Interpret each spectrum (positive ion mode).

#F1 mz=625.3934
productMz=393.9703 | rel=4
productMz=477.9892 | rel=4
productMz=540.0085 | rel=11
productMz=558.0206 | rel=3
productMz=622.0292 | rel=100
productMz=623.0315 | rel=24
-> Best ion formula, uncertain: C34H57O10+. This spectrum alone may not be enough to confirm it. Much of the strong signal is not assigned to this ion. Retention time: 6.8 min.

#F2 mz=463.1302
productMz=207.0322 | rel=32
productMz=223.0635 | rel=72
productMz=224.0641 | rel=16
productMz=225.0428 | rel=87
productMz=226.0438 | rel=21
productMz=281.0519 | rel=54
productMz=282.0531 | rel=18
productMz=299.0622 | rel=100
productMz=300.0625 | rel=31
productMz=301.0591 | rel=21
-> Formula: undetermined. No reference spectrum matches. Retention time: 7.8 min.

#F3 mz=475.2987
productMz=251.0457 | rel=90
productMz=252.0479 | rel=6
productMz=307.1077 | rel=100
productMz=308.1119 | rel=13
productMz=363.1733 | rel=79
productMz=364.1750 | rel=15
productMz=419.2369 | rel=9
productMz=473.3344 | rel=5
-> C28H44O4P+; most likely C28H43O4P as [M+H]+. No structure assigned. Likely class: Organic phosphoric acids and derivatives. Estimated probability 0.90. Retention time: 8.4 min.
Structure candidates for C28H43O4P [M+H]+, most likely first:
bis(2,4-ditert-butylphenyl) hydrogen phosphate, CC(C)(C)c1ccc(OP(=O)(O)Oc2ccc(C(C)(C)C)cc2C(C)(C)C)c(C(C)(C)C)c1 30%
bis(2,6-ditert-butylphenyl) hydrogen phosphate, CC(C)(C)c1cccc(C(C)(C)C)c1OP(=O)(O)Oc1c(C(C)(C)C)cccc1C(C)(C)C 7%
CC(C)(C)CC(C)(C)c1ccc(OP(=O)(O)Oc2ccc(C(C)(C)CC(C)(C)C)cc2)cc1 4%
bis(3,5-ditert-butylphenyl) hydrogen phosphate, CC(C)(C)c1cc(OP(=O)(O)Oc2cc(C(C)(C)C)cc(C(C)(C)C)c2)cc(C(C)(C)C)c1 3%
not listed 56%
Annotated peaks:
251.0457 = C12H12O4P+
363.1733 = C20H28O4P+ (loss of C8H16)
419.2369 = C24H36O4P+ (loss of C4H8)

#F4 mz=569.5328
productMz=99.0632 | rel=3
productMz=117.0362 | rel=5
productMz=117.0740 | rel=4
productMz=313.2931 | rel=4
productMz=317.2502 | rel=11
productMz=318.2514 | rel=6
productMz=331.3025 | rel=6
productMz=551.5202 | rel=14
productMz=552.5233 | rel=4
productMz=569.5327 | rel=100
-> Best ion formula, uncertain: C39H69O2+. A better scan would help confirm this. Retention time: 8.4 min.

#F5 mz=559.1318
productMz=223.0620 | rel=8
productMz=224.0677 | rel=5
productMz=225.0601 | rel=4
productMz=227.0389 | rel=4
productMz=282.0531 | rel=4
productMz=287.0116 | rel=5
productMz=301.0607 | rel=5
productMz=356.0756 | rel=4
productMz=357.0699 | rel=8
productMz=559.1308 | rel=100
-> Likely siloxane background ion. A better scan would help confirm this. Estimated probability 0.93. Retention time: 8.5 min.

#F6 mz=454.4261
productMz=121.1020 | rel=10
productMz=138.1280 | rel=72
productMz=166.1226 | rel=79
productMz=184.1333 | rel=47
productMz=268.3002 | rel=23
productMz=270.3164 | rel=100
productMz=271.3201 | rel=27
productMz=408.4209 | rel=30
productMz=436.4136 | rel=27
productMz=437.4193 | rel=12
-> [M+H]+ of C28H55NO3; a weak lead is 10-(octadecylamino)-10-oxodecanoic acid, CCCCCCCCCCCCCCCCCCNC(=O)CCCCCCCCC(=O)O or something close to it. Likely class: Fatty Acyls. Estimated probability 0.69. Retention time: 9.2 min.
Structure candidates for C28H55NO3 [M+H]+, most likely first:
10-(octadecylamino)-10-oxodecanoic acid, CCCCCCCCCCCCCCCCCCNC(=O)CCCCCCCCC(=O)O 69%
not listed 31%
Annotated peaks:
121.1020 = C9H13+
138.1280 = C9H16N+
166.1226 = C10H16NO+
184.1333 = C10H18NO2+
268.3002 = C18H38N+ (loss of C10H18O3)
270.3164 = C18H40N+ (loss of C10H16O3)
408.4209 = C27H54NO+ (loss of CH2O2)
436.4136 = C28H54NO2+ (loss of H2O)

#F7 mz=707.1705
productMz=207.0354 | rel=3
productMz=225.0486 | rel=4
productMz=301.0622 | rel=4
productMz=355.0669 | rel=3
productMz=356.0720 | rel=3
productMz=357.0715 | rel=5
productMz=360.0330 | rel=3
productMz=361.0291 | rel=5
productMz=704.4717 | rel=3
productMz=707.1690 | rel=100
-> Likely siloxane background ion. A better scan would help confirm this. Estimated probability 0.93. Retention time: 9.5 min.

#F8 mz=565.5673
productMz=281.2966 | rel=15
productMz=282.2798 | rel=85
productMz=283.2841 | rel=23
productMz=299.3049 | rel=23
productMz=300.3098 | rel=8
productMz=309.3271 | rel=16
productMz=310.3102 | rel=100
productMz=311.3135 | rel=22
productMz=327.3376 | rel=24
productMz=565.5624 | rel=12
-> Likely N-[2-(hexadecanoylamino)ethyl]octadecanamide, CCCCCCCCCCCCCCCCCC(=O)NCCNC(=O)CCCCCCCCCCCCCCC or a close isomer (C36H72N2O2, [M+H]+). Likely class: Fatty Acyls. Estimated probability 0.73. Retention time: 9.8 min.
Structure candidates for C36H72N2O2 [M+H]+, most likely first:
N-[2-(hexadecanoylamino)ethyl]octadecanamide, CCCCCCCCCCCCCCCCCC(=O)NCCNC(=O)CCCCCCCCCCCCCCC 73%
not listed 27%
Annotated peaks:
281.2966 = C18H37N2+
282.2798 = C18H36NO+
299.3049 = C18H39N2O+
309.3271 = C20H41N2+
310.3102 = C20H40NO+
327.3376 = C20H43N2O+
565.5624 = C36H73N2O2+ (precursor)

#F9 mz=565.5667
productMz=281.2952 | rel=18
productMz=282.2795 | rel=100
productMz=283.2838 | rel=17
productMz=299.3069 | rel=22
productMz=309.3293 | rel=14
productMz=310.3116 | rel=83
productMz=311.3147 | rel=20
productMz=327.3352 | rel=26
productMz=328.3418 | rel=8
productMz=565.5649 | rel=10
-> Likely N-[2-(hexadecanoylamino)ethyl]octadecanamide, CCCCCCCCCCCCCCCCCC(=O)NCCNC(=O)CCCCCCCCCCCCCCC or a close isomer (C36H72N2O2, [M+H]+). Likely class: Fatty Acyls. Estimated probability 0.73. Retention time: 9.8 min.
Structure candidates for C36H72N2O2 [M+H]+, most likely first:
N-[2-(hexadecanoylamino)ethyl]octadecanamide, CCCCCCCCCCCCCCCCCC(=O)NCCNC(=O)CCCCCCCCCCCCCCC 73%
not listed 27%
Annotated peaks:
281.2952 = C18H37N2+
282.2795 = C18H36NO+
299.3069 = C18H39N2O+
310.3116 = C20H40NO+
565.5649 = C36H73N2O2+ (precursor)

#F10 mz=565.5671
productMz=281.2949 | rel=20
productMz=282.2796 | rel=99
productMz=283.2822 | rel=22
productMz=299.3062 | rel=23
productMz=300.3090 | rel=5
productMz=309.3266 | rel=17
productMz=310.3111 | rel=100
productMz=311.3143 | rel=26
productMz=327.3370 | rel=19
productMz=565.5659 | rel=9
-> Likely N-[2-(hexadecanoylamino)ethyl]octadecanamide, CCCCCCCCCCCCCCCCCC(=O)NCCNC(=O)CCCCCCCCCCCCCCC or a close isomer (C36H72N2O2, [M+H]+). Likely class: Fatty Acyls. Estimated probability 0.73. Retention time: 9.9 min.
Structure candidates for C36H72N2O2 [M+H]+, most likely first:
N-[2-(hexadecanoylamino)ethyl]octadecanamide, CCCCCCCCCCCCCCCCCC(=O)NCCNC(=O)CCCCCCCCCCCCCCC 73%
not listed 27%
Annotated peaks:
281.2949 = C18H37N2+
282.2796 = C18H36NO+
299.3062 = C18H39N2O+
309.3266 = C20H41N2+
310.3111 = C20H40NO+
327.3370 = C20H43N2O+
565.5659 = C36H73N2O2+ (precursor)

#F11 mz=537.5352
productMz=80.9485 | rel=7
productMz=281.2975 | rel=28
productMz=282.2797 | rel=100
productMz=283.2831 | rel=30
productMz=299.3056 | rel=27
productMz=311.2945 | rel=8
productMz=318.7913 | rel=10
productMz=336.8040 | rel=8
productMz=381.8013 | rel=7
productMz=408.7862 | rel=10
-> [M+H]+ of C34H68N2O2; a weak lead is N-[2-(hexadecanoylamino)ethyl]hexadecanamide, CCCCCCCCCCCCCCCC(=O)NCCNC(=O)CCCCCCCCCCCCCCC or something close to it. Likely class: Fatty Acyls. Estimated probability 0.63. Retention time: 10.0 min.
Structure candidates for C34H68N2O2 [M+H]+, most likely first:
N-[2-(hexadecanoylamino)ethyl]hexadecanamide, CCCCCCCCCCCCCCCC(=O)NCCNC(=O)CCCCCCCCCCCCCCC 63%
not listed 37%
Annotated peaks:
282.2797 = C18H36NO+
299.3056 = C18H39N2O+
311.2945 = C20H39O2+

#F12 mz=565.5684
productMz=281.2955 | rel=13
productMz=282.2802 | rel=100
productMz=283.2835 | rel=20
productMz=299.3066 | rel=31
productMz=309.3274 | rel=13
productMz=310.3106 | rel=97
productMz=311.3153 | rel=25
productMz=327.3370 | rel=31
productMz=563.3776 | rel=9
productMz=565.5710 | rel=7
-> Likely N-[2-(hexadecanoylamino)ethyl]octadecanamide, CCCCCCCCCCCCCCCCCC(=O)NCCNC(=O)CCCCCCCCCCCCCCC or a close isomer (C36H72N2O2, [M+H]+). Likely class: Fatty Acyls. Estimated probability 0.73. Retention time: 10.4 min.
Structure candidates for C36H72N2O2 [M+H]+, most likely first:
N-[2-(hexadecanoylamino)ethyl]octadecanamide, CCCCCCCCCCCCCCCCCC(=O)NCCNC(=O)CCCCCCCCCCCCCCC 73%
not listed 27%
Annotated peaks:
281.2955 = C18H37N2+
282.2802 = C18H36NO+
299.3066 = C18H39N2O+
309.3274 = C20H41N2+
310.3106 = C20H40NO+
327.3370 = C20H43N2O+
565.5710 = C36H73N2O2+ (precursor)

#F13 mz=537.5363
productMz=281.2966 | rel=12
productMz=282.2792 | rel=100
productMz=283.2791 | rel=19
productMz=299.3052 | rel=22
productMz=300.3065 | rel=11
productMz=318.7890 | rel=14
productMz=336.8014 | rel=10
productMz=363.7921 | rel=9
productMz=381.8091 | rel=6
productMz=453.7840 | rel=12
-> [M+H]+ of C34H68N2O2; a weak lead is N-[2-(hexadecanoylamino)ethyl]hexadecanamide, CCCCCCCCCCCCCCCC(=O)NCCNC(=O)CCCCCCCCCCCCCCC or something close to it. Likely class: Fatty Acyls. Estimated probability 0.63. Retention time: 10.5 min.
Structure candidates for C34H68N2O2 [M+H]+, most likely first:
N-[2-(hexadecanoylamino)ethyl]hexadecanamide, CCCCCCCCCCCCCCCC(=O)NCCNC(=O)CCCCCCCCCCCCCCC 63%
not listed 37%
Annotated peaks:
281.2966 = C18H37N2+
282.2792 = C18H36NO+
299.3052 = C18H39N2O+

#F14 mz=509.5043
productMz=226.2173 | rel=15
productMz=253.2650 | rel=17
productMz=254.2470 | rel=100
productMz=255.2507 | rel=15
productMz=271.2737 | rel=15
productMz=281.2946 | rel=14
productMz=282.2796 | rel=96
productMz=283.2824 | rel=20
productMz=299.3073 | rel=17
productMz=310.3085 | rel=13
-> [M+H]+ of C32H64N2O2; a weak lead is N-[2-(tetradecanoylamino)ethyl]hexadecanamide, CCCCCCCCCCCCCCCC(=O)NCCNC(=O)CCCCCCCCCCCCC or something close to it. Likely class: Fatty Acyls. Estimated probability 0.50. Retention time: 10.6 min.
Structure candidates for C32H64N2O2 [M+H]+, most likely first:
N-[2-(tetradecanoylamino)ethyl]hexadecanamide, CCCCCCCCCCCCCCCC(=O)NCCNC(=O)CCCCCCCCCCCCC 50%
not listed 50%
Annotated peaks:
226.2173 = C14H28NO+
253.2650 = C16H33N2+
254.2470 = C16H32NO+
271.2737 = C16H35N2O+
281.2946 = C18H37N2+
282.2796 = C18H36NO+
299.3073 = C18H39N2O+

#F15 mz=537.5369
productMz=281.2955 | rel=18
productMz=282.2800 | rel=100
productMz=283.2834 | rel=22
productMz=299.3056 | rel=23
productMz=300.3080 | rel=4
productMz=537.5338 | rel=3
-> [M+H]+ of C34H68N2O2; a weak lead is N-[2-(hexadecanoylamino)ethyl]hexadecanamide, CCCCCCCCCCCCCCCC(=O)NCCNC(=O)CCCCCCCCCCCCCCC or something close to it. Likely class: Fatty Acyls. Estimated probability 0.68. Retention time: 11.5 min.
Structure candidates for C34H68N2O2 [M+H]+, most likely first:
N-[2-(hexadecanoylamino)ethyl]hexadecanamide, CCCCCCCCCCCCCCCC(=O)NCCNC(=O)CCCCCCCCCCCCCCC 68%
not listed 32%
Annotated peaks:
281.2955 = C18H37N2+
282.2800 = C18H36NO+
299.3056 = C18H39N2O+
537.5338 = C34H69N2O2+ (precursor)

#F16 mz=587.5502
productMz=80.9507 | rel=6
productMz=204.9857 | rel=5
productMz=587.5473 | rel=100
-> Likely inorganic or metal-containing ion. A better scan would help confirm this. Estimated probability 0.78. Retention time: 11.6 min.

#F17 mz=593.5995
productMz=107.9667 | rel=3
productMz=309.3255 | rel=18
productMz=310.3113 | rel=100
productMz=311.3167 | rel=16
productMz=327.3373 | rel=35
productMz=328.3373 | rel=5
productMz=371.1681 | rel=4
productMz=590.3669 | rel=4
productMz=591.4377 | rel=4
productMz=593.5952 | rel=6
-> Likely CCCCCCCCCCCCCCCCCC(=O)NCCNC(=O)CCCCCCCCCCCCCCCCC or a close isomer (C38H76N2O2, [M+H]+). Likely class: Fatty Acyls. Estimated probability 0.75. Retention time: 11.9 min.
Structure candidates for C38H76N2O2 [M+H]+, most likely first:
CCCCCCCCCCCCCCCCCC(=O)NCCNC(=O)CCCCCCCCCCCCCCCCC 75%
not listed 25%
Annotated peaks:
309.3255 = C20H41N2+
310.3113 = C20H40NO+
327.3373 = C20H43N2O+
593.5952 = C38H77N2O2+ (precursor)

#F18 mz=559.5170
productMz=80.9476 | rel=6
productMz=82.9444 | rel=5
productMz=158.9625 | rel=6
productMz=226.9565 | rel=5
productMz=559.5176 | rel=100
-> Likely inorganic or metal-containing ion. Estimated probability 0.65. Retention time: 12.0 min.

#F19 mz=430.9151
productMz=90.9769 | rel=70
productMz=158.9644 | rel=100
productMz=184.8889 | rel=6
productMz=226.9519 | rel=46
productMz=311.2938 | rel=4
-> Probably not a sample metabolite as such: salt cluster ion, C6H6O12Na7+. Estimated probability 0.84. Retention time: 12.1 min.

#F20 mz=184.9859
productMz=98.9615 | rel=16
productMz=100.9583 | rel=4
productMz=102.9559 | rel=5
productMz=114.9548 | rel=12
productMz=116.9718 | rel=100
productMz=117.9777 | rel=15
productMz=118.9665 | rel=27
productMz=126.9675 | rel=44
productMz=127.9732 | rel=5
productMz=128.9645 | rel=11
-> Likely inorganic or metal-containing ion. Estimated probability 0.80. Retention time: 12.2 min.

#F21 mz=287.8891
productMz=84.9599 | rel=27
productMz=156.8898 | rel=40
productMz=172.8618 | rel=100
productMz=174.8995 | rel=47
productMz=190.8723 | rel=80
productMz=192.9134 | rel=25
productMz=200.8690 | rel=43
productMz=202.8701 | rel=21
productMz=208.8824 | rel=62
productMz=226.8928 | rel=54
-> Likely inorganic or metal-containing ion. Estimated probability 0.80. Retention time: 12.3 min.

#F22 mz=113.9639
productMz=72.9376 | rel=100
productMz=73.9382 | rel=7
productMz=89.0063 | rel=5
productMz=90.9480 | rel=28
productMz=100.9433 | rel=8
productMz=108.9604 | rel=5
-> Likely inorganic or metal-containing ion. Estimated probability 0.80. Retention time: 12.3 min.

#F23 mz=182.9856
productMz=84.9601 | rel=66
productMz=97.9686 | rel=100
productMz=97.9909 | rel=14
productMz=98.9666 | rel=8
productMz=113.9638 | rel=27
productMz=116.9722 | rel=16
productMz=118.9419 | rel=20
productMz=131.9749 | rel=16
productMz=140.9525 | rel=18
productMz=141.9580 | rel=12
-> Likely inorganic or metal-containing ion. Estimated probability 0.80. Retention time: 12.4 min.

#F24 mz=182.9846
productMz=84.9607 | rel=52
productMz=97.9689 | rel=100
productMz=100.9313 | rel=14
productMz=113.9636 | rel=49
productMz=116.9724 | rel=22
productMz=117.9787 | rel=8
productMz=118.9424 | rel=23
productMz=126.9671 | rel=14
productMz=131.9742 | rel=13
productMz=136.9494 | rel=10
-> Likely inorganic or metal-containing ion. Estimated probability 0.80. Retention time: 12.5 min.

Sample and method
Acquired on: maXis
Run details: run type: blank
Title: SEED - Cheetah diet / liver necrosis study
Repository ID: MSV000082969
